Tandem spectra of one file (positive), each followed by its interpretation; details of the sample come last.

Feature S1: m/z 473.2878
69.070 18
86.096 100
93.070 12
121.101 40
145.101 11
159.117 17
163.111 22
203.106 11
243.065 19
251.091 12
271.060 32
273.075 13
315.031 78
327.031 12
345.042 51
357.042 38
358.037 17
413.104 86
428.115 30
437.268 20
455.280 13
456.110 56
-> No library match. No formula scored well. Losses from the precursor: 2 H2O to 437.268. Small ions: 163.111 C11H15O+, 159.117 C12H15+, 145.101 C11H13+, 121.101 C9H13+, 93.070 C7H9+, 86.096 C5H12N+, 69.070 C5H9+. Often a marker: 86.096 (leucine or isoleucine immonium); isomers are possible. RT = 324 s

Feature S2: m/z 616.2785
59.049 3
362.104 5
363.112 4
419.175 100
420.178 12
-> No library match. Formula candidates: C25H46NO16+ (score 0.18, explains 100%). RT = 330 s

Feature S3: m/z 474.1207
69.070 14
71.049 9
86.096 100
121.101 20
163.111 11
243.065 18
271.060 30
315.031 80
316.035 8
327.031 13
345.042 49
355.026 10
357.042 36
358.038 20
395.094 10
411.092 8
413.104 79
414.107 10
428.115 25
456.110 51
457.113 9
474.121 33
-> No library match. Formula candidates: C23H24NO8S+ (score 0.62, explains 91%); C26H21ClN3O4+ (score 0.35, explains 94%). Under C23H24NO8S+: fragment formulas: 456.110 C23H22NO7S+, 428.115 C22H22NO6S+, 413.104 C22H21O6S+, 395.094 C22H19O5S+, 358.038 C17H12NO6S+, 357.042 C18H13O6S+, 355.026 C18H11O6S+, 345.042 C17H13O6S+, 327.031 C17H11O5S+, 315.031 C16H11O5S+, 271.060 C15H11O5+, 243.065 C14H11O4+, 163.111 C11H15O+, 121.101 C9H13+, 86.096 C5H12N+, 71.049 C4H7O+, 69.070 C5H9+. Losses from the precursor: H2O to 456.110, CH2O2 to 428.115. RT = 324 s

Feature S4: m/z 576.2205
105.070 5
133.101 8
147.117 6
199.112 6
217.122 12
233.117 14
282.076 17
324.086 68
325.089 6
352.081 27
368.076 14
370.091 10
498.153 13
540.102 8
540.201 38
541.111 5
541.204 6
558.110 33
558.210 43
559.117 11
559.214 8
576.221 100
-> C32H34NO9+; most likely C32H33NO9 as [M+H]+. No structure assigned. Confidence 0.73. RT = 329 s.
Peaks: 105.070 C8H9+ | 133.101 C10H13+ | 147.117 C11H15+ | 199.112 C14H15O+ | 217.122 C14H17O2+ | 233.117 C14H17O3+ | 282.076 C16H12NO4+ | 324.086 C18H14NO5+ | 352.081 C19H14NO6+ | 368.076 C19H14NO7+ | 370.091 C19H16NO7+ | 498.153 C29H24NO7+ (C3H10O2 lost) | 540.201 C32H30NO7+ (2 H2O lost) | 558.210 C32H32NO8+ (H2O lost) | 576.221 precursor

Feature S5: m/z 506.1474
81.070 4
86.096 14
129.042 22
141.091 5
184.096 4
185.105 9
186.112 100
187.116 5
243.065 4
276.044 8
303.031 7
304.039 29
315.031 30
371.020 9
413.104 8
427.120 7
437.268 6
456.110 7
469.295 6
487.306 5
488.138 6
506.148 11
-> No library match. Formula candidates: C18H29NNaO14+ (score 0.44, explains 81%); C24H28NO9S+ (score 0.21, explains 81%). Small ions: 86.096 C5H12N+. RT = 327 s

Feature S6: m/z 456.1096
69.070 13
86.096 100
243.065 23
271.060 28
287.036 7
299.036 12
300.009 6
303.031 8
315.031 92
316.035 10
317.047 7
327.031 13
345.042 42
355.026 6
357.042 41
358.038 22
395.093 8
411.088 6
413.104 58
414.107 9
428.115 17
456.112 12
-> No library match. Formula candidates: C23H22NO7S+ (score 0.71, explains 93%). Under C23H22NO7S+: assigned ions: 428.115 C22H22NO6S+, 413.104 C22H21O6S+, 411.088 C22H19O6S+, 395.093 C22H19O5S+, 358.038 C17H12NO6S+, 357.042 C18H13O6S+, 355.026 C18H11O6S+, 345.042 C17H13O6S+, 327.031 C17H11O5S+, 317.047 C16H13O5S+, 315.031 C16H11O5S+, 303.031 C15H11O5S+, 299.036 C16H11O4S+, 287.036 C15H11O4S+, 271.060 C15H11O5+, 243.065 C14H11O4+, 86.096 C5H12N+, 69.070 C5H9+. Losses from the precursor: CO to 428.115, HNCO to 413.104. RT = 325 s

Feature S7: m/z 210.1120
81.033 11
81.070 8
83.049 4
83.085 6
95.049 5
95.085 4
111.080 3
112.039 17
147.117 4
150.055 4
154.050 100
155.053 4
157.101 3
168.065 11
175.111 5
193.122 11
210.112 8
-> C11H16NO3+; most likely C11H15NO3 as [M+H]+. No structure assigned. Confidence 0.87. RT = 332 s.
Peaks: 81.033 C5H5O+ | 81.070 C6H9+ | 83.085 C6H11+ | 95.049 C6H7O+ | 112.039 C5H6NO2+ (C6H10O lost) | 150.055 C8H8NO2+ (C3H8O lost) | 154.050 C7H8NO3+ (C4H8 lost) | 168.065 C8H10NO3+ (C3H6 lost) | 210.112 precursor

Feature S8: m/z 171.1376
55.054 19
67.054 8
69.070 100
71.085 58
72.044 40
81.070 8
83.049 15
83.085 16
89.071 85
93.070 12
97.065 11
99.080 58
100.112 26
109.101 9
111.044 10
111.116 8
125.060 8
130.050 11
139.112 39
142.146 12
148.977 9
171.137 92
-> C10H19O2+; most likely C10H18O2 as [M+H]+. No structure assigned. Confidence 0.78. RT = 333 s.
Peaks: 55.054 C4H7+ | 67.054 C5H7+ | 69.070 C5H9+ | 71.085 C5H11+ | 81.070 C6H9+ (C4H10O2 lost) | 83.049 C5H7O+ (C5H12O lost) | 83.085 C6H11+ (C4H8O2 lost) | 93.070 C7H9+ (C3H10O2 lost) | 97.065 C6H9O+ (C4H10O lost) | 99.080 C6H11O+ (C4H8O lost) | 109.101 C8H13+ (C2H6O2 lost) | 111.116 C8H15+ (C2H4O2 lost) | 139.112 C9H15O+ (CH4O lost) | 171.137 precursor

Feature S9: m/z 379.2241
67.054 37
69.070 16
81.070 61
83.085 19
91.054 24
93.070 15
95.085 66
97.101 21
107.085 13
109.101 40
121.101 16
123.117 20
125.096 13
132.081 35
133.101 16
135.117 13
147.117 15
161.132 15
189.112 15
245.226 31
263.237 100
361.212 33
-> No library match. No formula scored well. Small ions: 161.132 C12H17+, 147.117 C11H15+, 135.117 C10H15+, 133.101 C10H13+, 132.081 C9H10N+, 125.096 C8H13O+, 123.117 C9H15+, 121.101 C9H13+, 109.101 C8H13+, 107.085 C8H11+, 97.101 C7H13+, 95.085 C7H11+, 93.070 C7H9+, 91.054 C7H7+, 83.085 C6H11+, 81.070 C6H9+, 69.070 C5H9+, 67.054 C5H7+. Often a marker: 91.054 (benzyl or tropylium); isomers are possible. RT = 323 s

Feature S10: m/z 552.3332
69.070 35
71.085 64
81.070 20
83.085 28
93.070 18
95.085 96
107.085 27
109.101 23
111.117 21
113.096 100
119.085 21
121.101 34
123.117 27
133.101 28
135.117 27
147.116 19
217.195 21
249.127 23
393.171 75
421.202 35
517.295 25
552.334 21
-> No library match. No formula scored well. Losses from the precursor: H2O + NH3 to 517.295. Small ions: 147.116 C11H15+, 135.117 C10H15+, 133.101 C10H13+, 123.117 C9H15+, 121.101 C9H13+, 119.085 C9H11+, 113.096 C7H13O+, 111.117 C8H15+, 109.101 C8H13+, 107.085 C8H11+, 95.085 C7H11+, 93.070 C7H9+, 83.085 C6H11+, 81.070 C6H9+, 71.085 C5H11+, 69.070 C5H9+. RT = 332 s

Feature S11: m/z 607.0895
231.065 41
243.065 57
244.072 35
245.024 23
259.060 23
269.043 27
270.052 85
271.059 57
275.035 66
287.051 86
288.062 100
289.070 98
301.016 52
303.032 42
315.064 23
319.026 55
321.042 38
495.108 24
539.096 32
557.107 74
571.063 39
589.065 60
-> Tentative composition C30H23O12S+. Confidence 0.59. RT = 328 s.
Peaks: 231.065 C13H11O4+ | 243.065 C14H11O4+ | 244.072 C14H12O4+• | 259.060 C14H11O5+ | 269.043 C15H9O5+ | 270.052 C15H10O5+• | 271.059 C15H11O5+ | 288.062 C15H12O6+• | 289.070 C15H13O6+ | 301.016 C15H9O5S+ | 303.032 C15H11O5S+ | 315.064 C20H11O4+ | 319.026 C15H11O6S+ | 321.042 C15H13O6S+ | 495.108 C29H19O8+ | 539.096 C30H19O10+ (H4O2S lost) | 557.107 C30H21O11+ (H2OS lost)

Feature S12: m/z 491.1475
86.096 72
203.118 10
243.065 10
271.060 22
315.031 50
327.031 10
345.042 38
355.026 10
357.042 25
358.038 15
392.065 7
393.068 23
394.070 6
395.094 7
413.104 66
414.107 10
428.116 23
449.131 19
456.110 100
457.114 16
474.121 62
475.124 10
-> Likely metal adduct ion. Confidence 0.55. RT = 324 s

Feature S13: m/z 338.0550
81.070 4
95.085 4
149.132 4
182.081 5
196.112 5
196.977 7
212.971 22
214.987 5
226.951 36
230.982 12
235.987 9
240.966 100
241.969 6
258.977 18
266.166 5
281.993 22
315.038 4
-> Likely inorganic or metal-containing ion. Confidence 0.80. RT = 329 s

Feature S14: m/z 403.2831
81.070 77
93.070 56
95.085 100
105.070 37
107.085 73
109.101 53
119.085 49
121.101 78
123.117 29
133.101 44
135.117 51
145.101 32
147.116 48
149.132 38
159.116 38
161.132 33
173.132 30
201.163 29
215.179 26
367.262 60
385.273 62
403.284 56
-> [M+H]+ of C25H38O4; best candidate, uncertain: terpestacin, CC1=CCC2(C)C(=O)C(O)=C(C(C)CO)C2CC=C(C)C(O)CCC(C)=CCC1. Confidence 0.51. RT = 334 s.
Structure candidates for C25H38O4 [M+H]+, most likely first: terpestacin, CC1=CCC2(C)C(=O)C(O)=C(C(C)CO)C2CC=C(C)C(O)CCC(C)=CCC1, p=51% | none of these, p=49%
Peaks: 81.070 C6H9+ | 93.070 C7H9+ | 95.085 C7H11+ | 105.070 C8H9+ | 107.085 C8H11+ | 109.101 C8H13+ | 119.085 C9H11+ | 121.101 C9H13+ | 123.117 C9H15+ | 133.101 C10H13+ | 135.117 C10H15+ | 145.101 C11H13+ | 147.116 C11H15+ | 149.132 C11H17+ | 159.116 C12H15+ | 161.132 C12H17+ | 173.132 C13H17+ | 201.163 C15H21+ | 215.179 C16H23+ | 367.262 C25H35O2+ (2 H2O lost) | 385.273 C25H37O3+ (H2O lost) | 403.284 precursor

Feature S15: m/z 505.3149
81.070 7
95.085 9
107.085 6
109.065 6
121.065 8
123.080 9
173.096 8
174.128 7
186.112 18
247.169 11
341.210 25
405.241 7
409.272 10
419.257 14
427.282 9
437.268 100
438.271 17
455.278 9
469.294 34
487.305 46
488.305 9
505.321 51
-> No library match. Formula candidates: C30H41N4O3+ (score 0.11, explains 91%). Losses from the precursor: H2O to 487.305, 2 H2O to 469.294. Small ions: 174.128 C12H16N+, 123.080 C8H11O+, 121.065 C8H9O+, 109.065 C7H9O+, 107.085 C8H11+, 95.085 C7H11+, 81.070 C6H9+. RT = 322 s

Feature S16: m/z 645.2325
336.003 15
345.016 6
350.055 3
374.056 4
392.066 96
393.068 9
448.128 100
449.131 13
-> Tentative composition C33H39O13+. What was isolated is the M+2 isotope of that ion. RT = 321 s

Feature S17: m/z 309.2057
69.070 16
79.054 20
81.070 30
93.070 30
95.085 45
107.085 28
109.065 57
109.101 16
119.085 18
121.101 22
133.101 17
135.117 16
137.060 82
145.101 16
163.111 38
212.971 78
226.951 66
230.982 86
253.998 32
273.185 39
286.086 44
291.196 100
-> A weak lead: FA 18:4;O2, C18H28O4, [M+H]+. Confidence 0.54. RT = 330 s.
Peaks: 69.070 C5H9+ | 79.054 C6H7+ | 81.070 C6H9+ | 93.070 C7H9+ | 95.085 C7H11+ | 107.085 C8H11+ | 109.065 C7H9O+ | 109.101 C8H13+ | 119.085 C9H11+ | 121.101 C9H13+ | 133.101 C10H13+ | 135.117 C10H15+ | 137.060 C8H9O2+ | 145.101 C11H13+ | 163.111 C11H15O+ | 273.185 C18H25O2+ (2 H2O lost) | 291.196 C18H27O3+ (H2O lost)

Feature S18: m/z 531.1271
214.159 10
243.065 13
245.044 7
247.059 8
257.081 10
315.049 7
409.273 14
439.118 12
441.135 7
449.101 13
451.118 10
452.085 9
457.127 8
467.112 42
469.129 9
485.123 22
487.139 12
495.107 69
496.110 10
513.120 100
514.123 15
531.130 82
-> C29H23O10+; most likely C29H22O10 as [M+H]+. No structure assigned. Confidence 0.98. RT = 333 s.
Peaks: 243.065 C14H11O4+ | 245.044 C13H9O5+ | 247.059 C13H11O5+ | 257.081 C15H13O4+ | 315.049 C16H11O7+ | 439.118 C27H19O6+ (C2H4O4 lost) | 449.101 C28H17O6+ (CH6O4 lost) | 451.118 C28H19O6+ (CH4O4 lost) | 457.127 C27H21O7+ (C2H2O3 lost) | 467.112 C28H19O7+ (CH2O2 + H2O lost) | 469.129 C28H21O7+ (CH2O3 lost) | 485.123 C28H21O8+ (CH2O2 lost) | 487.139 C28H23O8+ (CO2 lost) | 495.107 C29H19O8+ (2 H2O lost) | 531.130 precursor

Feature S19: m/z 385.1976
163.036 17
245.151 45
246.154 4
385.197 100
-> C21H30NaO5+; most likely C21H30O5 as [M+Na]+. No structure assigned. Confidence 0.72. RT = 324 s.
Structure candidates for C21H30O5 [M+Na]+, most likely first: Talarolutin A, CC1CC(=O)C2=C(O1)OC1(C)CCC3C(C)(C)C(O)CC(=O)C3(C)C1C2, p=6% | CC1CC(=O)C2=C(O1)OC1(C)CCC3(O)C(C)(C)CCC(=O)C3(C)C1C2, p=4% | none of these, p=90%
Peaks: 163.036 C7H8NaO3+ | 245.151 C14H22NaO2+ | 385.197 precursor

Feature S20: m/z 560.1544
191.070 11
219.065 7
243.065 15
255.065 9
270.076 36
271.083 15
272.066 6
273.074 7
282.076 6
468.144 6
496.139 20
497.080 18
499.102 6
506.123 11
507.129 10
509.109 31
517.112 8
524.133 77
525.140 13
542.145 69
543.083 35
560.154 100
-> [M+H]+ of C30H25NO10; a weak lead is COc1cc(O)c2c(c1)C1=CC3=Nc4cc(C)c(-c5cc(OC)cc(O)c5C(=O)O)cc4OC3(O)CC1(C)OC2=O or something close to it. Confidence 0.51. RT = 321 s.
Structure candidates for C30H25NO10 [M+H]+, most likely first: COc1cc(O)c2c(c1)C1=CC3=Nc4cc(C)c(-c5cc(OC)cc(O)c5C(=O)O)cc4OC3(O)CC1(C)OC2=O, p=41% | none of these, p=59%
Peaks: 191.070 C11H11O3+ | 219.065 C12H11O4+ | 243.065 C14H11O4+ | 255.065 C15H11O4+ | 270.076 C15H12NO4+ | 271.083 C15H13NO4+• | 273.074 C15H13O5+ | 282.076 C16H12NO4+ | 468.144 C28H22NO6+ (C2H4O4 lost) | 496.139 C29H22NO7+ (CH2O2 + H2O lost) | 499.102 C28H19O9+ (C2H7NO lost) | 506.123 C30H20NO7+ (3 H2O lost) | 507.129 C30H21NO7+• | 509.109 C29H19NO8+• | 517.112 C28H21O10+ (C2H5N lost) | 524.133 C30H22NO8+ (2 H2O lost) | 525.140 C30H23NO8+• | 542.145 C30H24NO9+ (H2O lost) | 560.154 precursor

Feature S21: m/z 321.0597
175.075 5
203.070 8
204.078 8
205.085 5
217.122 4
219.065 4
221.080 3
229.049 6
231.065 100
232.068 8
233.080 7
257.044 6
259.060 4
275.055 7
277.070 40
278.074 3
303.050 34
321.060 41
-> [M+H]+ of C15H12O8; a weak lead is alternarian acid, COc1cc(O)c(C(=O)O)c(-c2c(C)cc(C(=O)O)oc2=O)c1 or something close to it. Confidence 0.55. RT = 325 s.
Structure candidates for C15H12O8 [M+H]+, most likely first: alternarian acid, COc1cc(O)c(C(=O)O)c(-c2c(C)cc(C(=O)O)oc2=O)c1, p=10% | Alternatain B, COc1cc(O)c(C(=O)O)c(-c2cc(=O)oc(C(=O)O)c2C)c1, p=5% | none of these, p=85%
Peaks: 175.075 C11H11O2+ | 203.070 C12H11O3+ | 205.085 C12H13O3+ | 229.049 C13H9O4+ (C2H4O4 lost) | 231.065 C13H11O4+ (C2H2O4 lost) | 233.080 C13H13O4+ (C2O4 lost) | 257.044 C14H9O5+ (CH2O2 + H2O lost) | 275.055 C14H11O6+ (CH2O2 lost) | 277.070 C14H13O6+ (CO2 lost) | 303.050 C15H11O7+ (H2O lost) | 321.060 precursor

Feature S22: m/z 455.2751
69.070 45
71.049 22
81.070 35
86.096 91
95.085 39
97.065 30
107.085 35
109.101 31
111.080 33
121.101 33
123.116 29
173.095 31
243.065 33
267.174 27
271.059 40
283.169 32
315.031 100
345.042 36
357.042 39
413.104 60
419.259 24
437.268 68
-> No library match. No formula scored well. Small ions: 123.116 C9H15+, 121.101 C9H13+, 111.080 C7H11O+, 109.101 C8H13+, 107.085 C8H11+, 97.065 C6H9O+, 95.085 C7H11+, 86.096 C5H12N+, 81.070 C6H9+, 71.049 C4H7O+, 69.070 C5H9+. Often a marker: 86.096 (leucine or isoleucine immonium); isomers are possible. RT = 329 s

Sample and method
Organism: Alternaria
Instrument: Q Exactive
Preparation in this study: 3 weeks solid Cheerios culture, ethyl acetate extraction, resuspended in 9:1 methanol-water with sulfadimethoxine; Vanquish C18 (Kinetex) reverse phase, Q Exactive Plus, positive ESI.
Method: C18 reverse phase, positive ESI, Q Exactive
Time: 3 weeks
Extract: ethyl acetate
Material: fungal culture extract
Dataset: Chemical and Genetic Fungal Diversity
Keywords: LCMS, ALTERNARIA
